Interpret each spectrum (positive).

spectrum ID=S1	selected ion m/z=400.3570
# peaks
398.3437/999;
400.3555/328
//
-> Composition C27H46NO+; not identified further. This scan alone may not settle the call. RT = 4.5 min

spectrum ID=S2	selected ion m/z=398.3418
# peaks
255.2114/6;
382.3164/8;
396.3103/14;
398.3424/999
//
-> Ion formula probably C27H44NO+. RT = 4.6 min

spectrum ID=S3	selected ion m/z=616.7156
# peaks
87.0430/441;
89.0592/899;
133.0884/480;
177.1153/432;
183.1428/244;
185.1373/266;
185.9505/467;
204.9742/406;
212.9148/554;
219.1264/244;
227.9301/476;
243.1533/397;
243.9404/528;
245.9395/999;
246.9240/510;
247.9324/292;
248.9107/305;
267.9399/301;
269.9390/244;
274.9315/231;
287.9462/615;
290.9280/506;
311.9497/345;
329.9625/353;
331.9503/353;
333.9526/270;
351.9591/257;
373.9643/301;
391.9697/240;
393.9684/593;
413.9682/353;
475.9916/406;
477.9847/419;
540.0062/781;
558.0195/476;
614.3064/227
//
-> Reads as inorganic or metal-containing ion. RT = 4.6 min

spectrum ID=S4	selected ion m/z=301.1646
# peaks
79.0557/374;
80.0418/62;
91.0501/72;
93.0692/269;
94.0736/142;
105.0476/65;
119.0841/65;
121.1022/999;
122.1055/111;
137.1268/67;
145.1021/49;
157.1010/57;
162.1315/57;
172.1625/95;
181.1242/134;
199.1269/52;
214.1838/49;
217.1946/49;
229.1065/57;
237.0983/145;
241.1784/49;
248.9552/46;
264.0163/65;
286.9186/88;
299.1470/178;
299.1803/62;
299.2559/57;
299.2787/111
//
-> Ion formula probably C15H25O6+. RT = 4.6 min

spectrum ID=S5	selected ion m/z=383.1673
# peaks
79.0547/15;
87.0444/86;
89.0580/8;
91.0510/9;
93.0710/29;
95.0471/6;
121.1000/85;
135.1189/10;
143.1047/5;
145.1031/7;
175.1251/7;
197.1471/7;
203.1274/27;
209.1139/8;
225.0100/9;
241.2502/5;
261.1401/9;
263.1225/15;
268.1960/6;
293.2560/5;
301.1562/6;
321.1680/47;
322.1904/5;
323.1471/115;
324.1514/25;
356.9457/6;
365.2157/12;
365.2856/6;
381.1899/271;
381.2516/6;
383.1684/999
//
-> Ion formula probably C17H28NaO8+. This scan alone may not settle the call. RT = 4.6 min

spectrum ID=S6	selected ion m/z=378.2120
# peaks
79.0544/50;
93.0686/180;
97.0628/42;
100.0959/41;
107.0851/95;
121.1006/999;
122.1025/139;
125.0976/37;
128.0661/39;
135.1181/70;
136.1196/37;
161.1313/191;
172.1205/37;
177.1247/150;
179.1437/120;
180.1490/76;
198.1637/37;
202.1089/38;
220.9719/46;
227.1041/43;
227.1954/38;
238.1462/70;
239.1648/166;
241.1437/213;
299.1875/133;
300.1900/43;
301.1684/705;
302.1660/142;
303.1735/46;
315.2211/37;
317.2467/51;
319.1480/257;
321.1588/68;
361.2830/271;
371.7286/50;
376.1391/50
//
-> Composition C17H32NO8+; not identified further. This scan alone may not settle the call. RT = 4.6 min

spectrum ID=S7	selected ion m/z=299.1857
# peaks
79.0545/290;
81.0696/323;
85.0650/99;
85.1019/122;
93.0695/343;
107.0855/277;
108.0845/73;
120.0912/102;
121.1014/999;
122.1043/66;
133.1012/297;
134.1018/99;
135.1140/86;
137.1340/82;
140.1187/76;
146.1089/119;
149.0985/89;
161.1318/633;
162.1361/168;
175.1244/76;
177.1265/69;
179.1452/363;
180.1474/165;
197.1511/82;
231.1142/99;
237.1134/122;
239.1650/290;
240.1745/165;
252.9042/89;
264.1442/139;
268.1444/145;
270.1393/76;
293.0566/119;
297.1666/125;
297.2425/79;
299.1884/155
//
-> Ion formula probably C16H27O5+. RT = 4.6 min.
Peak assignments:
79.0545: C6H7+
81.0696: C6H9+
85.0650: C5H9O+
85.1019: C6H13+
93.0695: C7H9+
107.0855: C8H11+
121.1014: C9H13+
146.1089: C11H14+•
161.1318: C12H17+
177.1265: C12H17O+
239.1650: C14H23O3+ (loss of C2H4O2)
299.1884: precursor

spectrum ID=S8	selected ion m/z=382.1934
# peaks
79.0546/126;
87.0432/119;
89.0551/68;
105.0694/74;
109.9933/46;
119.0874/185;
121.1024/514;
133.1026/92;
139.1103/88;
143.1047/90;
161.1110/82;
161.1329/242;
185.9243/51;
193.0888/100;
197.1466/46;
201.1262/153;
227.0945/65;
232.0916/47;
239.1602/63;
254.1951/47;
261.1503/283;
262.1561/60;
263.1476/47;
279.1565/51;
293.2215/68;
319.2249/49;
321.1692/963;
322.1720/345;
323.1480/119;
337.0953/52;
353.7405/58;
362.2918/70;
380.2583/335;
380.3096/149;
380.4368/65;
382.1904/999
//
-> Low-mass fragments fit 161.1329 C12H17+, 79.0546 C6H7+. No confident formula. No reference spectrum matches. RT = 4.7 min

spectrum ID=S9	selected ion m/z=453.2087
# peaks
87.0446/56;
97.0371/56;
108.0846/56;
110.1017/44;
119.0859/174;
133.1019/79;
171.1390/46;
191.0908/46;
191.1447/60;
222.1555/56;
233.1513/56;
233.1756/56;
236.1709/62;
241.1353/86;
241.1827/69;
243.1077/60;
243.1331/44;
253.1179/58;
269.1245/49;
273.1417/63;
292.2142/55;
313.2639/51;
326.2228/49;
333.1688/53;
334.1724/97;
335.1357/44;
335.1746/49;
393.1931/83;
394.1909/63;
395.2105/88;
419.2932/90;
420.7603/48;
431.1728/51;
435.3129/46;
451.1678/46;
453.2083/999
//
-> Ion formula probably C21H34NaO9+. This scan alone may not settle the call. RT = 4.7 min

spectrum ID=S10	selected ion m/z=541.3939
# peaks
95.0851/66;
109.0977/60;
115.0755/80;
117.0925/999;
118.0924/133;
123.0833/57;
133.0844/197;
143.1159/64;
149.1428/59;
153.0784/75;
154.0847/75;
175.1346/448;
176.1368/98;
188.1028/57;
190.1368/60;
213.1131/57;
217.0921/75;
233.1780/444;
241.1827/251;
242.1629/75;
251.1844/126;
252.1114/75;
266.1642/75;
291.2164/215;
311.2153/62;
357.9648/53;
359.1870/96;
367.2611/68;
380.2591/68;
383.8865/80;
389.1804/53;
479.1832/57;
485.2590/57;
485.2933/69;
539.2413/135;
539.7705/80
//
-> Ion formula probably C27H57O10+. Some main peaks are unassigned, so the spectrum may be mixed. RT = 4.7 min

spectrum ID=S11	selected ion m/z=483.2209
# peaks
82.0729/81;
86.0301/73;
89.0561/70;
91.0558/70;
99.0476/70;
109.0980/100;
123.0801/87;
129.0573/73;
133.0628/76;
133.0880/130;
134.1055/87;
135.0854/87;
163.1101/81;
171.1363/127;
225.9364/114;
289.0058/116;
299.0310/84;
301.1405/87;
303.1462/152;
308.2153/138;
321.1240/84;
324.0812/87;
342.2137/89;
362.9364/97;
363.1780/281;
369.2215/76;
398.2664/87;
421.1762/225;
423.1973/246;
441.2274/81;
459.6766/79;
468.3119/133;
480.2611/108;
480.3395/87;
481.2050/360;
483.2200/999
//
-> Ion formula probably C22H36NaO10+. This ion alone may not settle the call. RT = 4.7 min

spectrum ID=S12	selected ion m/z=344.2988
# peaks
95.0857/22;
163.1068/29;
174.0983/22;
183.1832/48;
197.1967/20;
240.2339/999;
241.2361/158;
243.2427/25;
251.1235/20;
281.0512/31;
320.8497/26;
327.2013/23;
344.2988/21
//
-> Composition C19H39N2O3+; not identified further. What was isolated is the M+1 isotope of that ion. RT = 4.7 min

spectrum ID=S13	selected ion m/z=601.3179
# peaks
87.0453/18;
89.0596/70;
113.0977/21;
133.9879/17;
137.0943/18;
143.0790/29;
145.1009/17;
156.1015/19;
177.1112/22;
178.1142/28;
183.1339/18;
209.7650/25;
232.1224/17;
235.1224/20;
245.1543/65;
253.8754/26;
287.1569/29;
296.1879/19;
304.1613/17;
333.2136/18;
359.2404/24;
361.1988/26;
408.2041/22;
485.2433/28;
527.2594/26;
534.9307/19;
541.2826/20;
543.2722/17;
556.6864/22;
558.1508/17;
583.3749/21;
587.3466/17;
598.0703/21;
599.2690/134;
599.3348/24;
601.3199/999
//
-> Low-mass fragments fit 156.1015 C8H14NO2+, 145.1009 C11H13+, 89.0596 C4H9O2+. No confident formula. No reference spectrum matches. RT = 4.7 min

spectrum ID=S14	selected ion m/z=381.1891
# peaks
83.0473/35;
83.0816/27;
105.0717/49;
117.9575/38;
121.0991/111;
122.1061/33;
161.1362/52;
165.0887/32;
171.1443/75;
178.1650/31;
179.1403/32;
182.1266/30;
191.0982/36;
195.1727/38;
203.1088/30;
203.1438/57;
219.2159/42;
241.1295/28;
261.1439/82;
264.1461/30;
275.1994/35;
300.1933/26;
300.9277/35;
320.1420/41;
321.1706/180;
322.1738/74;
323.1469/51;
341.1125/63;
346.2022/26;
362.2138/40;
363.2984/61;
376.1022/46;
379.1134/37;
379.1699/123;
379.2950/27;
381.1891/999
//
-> Ion formula probably C18H30NaO7+. RT = 4.8 min

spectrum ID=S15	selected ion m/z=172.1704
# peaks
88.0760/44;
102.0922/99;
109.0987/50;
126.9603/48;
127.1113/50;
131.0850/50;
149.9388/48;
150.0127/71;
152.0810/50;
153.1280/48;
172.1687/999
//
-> Ion formula probably C10H22NO+. This scan alone may not settle the call. RT = 4.8 min

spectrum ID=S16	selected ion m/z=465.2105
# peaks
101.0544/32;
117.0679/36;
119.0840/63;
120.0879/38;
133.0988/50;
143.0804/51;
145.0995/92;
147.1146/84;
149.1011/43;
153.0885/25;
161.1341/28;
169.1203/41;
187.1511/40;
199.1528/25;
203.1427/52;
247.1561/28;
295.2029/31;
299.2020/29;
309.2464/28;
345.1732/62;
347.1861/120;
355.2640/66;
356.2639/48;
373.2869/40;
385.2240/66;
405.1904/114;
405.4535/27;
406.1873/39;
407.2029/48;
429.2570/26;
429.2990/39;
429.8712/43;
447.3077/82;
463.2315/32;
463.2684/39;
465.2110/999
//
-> Ion formula probably C22H34NaO9+. This scan alone may not settle the call. RT = 4.8 min

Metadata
Sample origin: Homo sapiens
Instrument: maXis impact HD
Material: stool (fecal swab)
Method: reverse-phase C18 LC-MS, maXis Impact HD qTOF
Extract: 90% ethanol-water
Project: American Gut Phase 1 - Metabolomics
Tags: human, stool, fecal, metabolome
